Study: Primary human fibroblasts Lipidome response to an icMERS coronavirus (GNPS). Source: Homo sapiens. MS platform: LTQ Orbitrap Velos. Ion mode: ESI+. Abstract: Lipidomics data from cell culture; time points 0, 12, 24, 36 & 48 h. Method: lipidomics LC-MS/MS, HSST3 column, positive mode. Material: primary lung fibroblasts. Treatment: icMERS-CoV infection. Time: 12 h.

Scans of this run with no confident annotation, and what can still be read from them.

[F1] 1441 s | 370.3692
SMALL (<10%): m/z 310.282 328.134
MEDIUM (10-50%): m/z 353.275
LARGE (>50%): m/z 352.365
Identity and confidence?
The ion is C23H48NO2+. A better scan would help confirm this. Some main peaks are unassigned, so the spectrum may be mixed.

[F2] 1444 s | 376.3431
SMALL (<10%): m/z 107.086 [C8H11+] 121.101 [C9H13+] 259.284
MEDIUM (10-50%): m/z 95.086 [C7H11+] 97.101 [C7H13+] 109.101 [C8H13+] 111.117 [C8H15+] 123.117 [C9H15+] 293.186 302.187 302.245 358.248 358.308
LARGE (>50%): m/z 113.060 [C6H9O2+] 131.070 [C6H11O3+]
Identity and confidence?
Tentative composition C21H46NO4+. Confidence 0.66.
Chance of each structure for C21H42O4 [M+NH4]+: 2-methyl-6-[(2R)-pentadecan-2-yl]oxyoxane-3,5-diol, CCCCCCCCCCCCCC(C)OC1OC(C)C(O)CC1O: 0.30 | not listed: 0.70

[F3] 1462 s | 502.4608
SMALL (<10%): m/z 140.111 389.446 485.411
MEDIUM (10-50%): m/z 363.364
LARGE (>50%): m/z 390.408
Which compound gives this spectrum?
Candidate ion formulas, none certain: C33H60NO2+ (score 0.74, explains 59%). If right, neutral C33H59NO2, [M+H]+. If C33H60NO2+: fragments: 390.408 C27H52N+, 363.364 C25H47O+.

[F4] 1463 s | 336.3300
MEDIUM (10-50%): m/z 111.117 [C8H15+] 114.092 [C6H12NO+] 121.101 [C9H13+] 123.117 [C9H15+] 133.101 [C10H13+] 135.117 [C10H15+] 137.132 [C10H17+] 147.117 [C11H15+] 149.133 [C11H17+] 161.133 [C12H17+] 224.187
LARGE (>50%): m/z 95.086 [C7H11+] 97.101 [C7H13+] 109.101 [C8H13+] 112.062 301.289 [C22H37+ (H2O + NH3 lost)] 319.300 [C22H39O+ (NH3 lost)] 336.328 [C22H42NO+ (precursor)]
Which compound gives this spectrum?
Tentative composition C22H42NO+. Confidence 0.79.

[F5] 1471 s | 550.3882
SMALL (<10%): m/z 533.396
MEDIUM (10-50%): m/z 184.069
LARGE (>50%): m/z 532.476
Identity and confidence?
Tentative composition C28H57NO7P+. Some main peaks are unassigned, so the spectrum may be mixed.

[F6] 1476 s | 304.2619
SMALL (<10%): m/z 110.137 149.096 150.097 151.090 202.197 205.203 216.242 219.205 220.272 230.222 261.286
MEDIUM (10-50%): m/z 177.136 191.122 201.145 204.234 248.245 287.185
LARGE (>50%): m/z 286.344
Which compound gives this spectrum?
Tentative composition C18H35NNaO+. This ion alone may not settle the call.

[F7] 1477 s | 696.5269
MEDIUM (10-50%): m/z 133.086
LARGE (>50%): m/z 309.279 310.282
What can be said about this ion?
The ion is C36H74NO11+. Some main peaks are unassigned, so the spectrum may be mixed.

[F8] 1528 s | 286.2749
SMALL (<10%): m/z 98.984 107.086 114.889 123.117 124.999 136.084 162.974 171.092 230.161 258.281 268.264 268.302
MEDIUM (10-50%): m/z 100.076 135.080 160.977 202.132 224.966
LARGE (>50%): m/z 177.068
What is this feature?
C17H36NO2+; most likely C17H35NO2 as [M+H]+. No structure assigned.

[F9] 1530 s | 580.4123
SMALL (<10%): m/z 375.252 [C23H35O4+]
MEDIUM (10-50%): m/z 291.194 [C18H27O3+] 376.260 [C21H34N3O3+] 412.296 [C25H38N3O2+] 440.291 [C26H38N3O3+] 524.349 [C31H46N3O4+ (C4H8 lost)] 580.411 [C35H54N3O4+ (precursor)]
LARGE (>50%): m/z 496.353 [C30H46N3O3+ (C5H8O lost)]
Identity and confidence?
Tentative composition C35H54N3O4+. Confidence 0.64.

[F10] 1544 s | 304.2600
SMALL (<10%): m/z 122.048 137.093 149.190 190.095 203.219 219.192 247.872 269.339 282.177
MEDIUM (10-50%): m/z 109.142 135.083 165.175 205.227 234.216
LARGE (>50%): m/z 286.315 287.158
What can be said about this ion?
Tentative composition C18H35NNaO+. This ion alone may not settle the call. Some main peaks are unassigned, so the spectrum may be mixed.

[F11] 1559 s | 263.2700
SMALL (<10%): m/z 263.272 [C14H35N2O2+ (precursor)]
LARGE (>50%): m/z 132.138 [C7H18NO+]
Identity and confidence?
Tentative composition C14H35N2O2+. Confidence 0.74.

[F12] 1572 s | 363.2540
SMALL (<10%): m/z 97.101 [C7H13+] 111.117 [C8H15+] 116.053 149.133 [C11H17+] 163.148 [C12H19+] 209.154 [C13H21O2+]
MEDIUM (10-50%): m/z 95.086 [C7H11+] 109.101 [C8H13+] 121.101 [C9H13+] 123.081 [C8H11O+] 123.117 [C9H15+] 135.117 [C10H15+] 137.096 [C9H13O+] 137.132 [C10H17+] 151.148 [C11H19+] 345.281 345.313
LARGE (>50%): m/z 149.023 [C8H5O3+]
Which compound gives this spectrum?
C22H35O4+; most likely C22H34O4 as [M+H]+. No structure assigned. Confidence 0.90.

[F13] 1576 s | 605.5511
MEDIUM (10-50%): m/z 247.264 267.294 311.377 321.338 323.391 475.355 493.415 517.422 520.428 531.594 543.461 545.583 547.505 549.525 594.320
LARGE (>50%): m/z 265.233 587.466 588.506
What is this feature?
The ion is C39H73O4+. A better scan would help confirm this.

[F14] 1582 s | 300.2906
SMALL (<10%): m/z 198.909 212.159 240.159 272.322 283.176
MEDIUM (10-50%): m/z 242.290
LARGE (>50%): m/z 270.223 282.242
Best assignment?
Tentative composition C18H38NO2+. Some main peaks are unassigned, so the spectrum may be mixed.

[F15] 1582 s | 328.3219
SMALL (<10%): m/z 95.086 [C7H11+] 111.117 [C8H15+] 184.170 [C11H22NO+] 212.201 [C13H26NO+] 226.217 [C14H28NO+] 240.231 [C15H30NO+ (C5H12O lost)] 254.248 [C16H32NO+ (C4H10O lost)] 268.299 [C18H38N+ (C2H4O2 lost)] 282.316 [C19H40N+ (CH2O2 lost)] 286.312 [C18H40NO+ (C2H2O lost)] 298.311 [C19H40NO+ (CH2O lost)] 300.326 [C19H42NO+ (CO lost)]
MEDIUM (10-50%): m/z 97.101 [C7H13+] 267.269 [C18H35O+ (C2H7NO lost)] 328.323 [C20H42NO2+ (precursor)]
LARGE (>50%): m/z 310.311 [C20H40NO+ (H2O lost)]
Annotation?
[M+H]+ of C20H41NO2; a weak lead is NAE 18:0, CCCCCCCCCCCCCCCCCC(=O)NCCO or something close to it. Confidence 0.56.
Chance of each structure for C20H41NO2 [M+H]+: NAE 18:0, CCCCCCCCCCCCCCCCCC(=O)NCCO: 0.17 | N-(hydroxymethyl)-N-methyloctadecanamide, CCCCCCCCCCCCCCCCCC(=O)N(C)CO: 0.07 | not listed: 0.76
